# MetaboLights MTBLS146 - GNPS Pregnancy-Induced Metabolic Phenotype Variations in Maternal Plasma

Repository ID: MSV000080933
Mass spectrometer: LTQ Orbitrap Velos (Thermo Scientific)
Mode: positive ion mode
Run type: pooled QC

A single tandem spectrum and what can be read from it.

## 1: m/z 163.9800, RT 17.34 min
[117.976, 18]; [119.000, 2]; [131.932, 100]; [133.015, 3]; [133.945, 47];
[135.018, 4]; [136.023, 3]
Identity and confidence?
Reads as inorganic or metal-containing ion. A better scan would help confirm this.
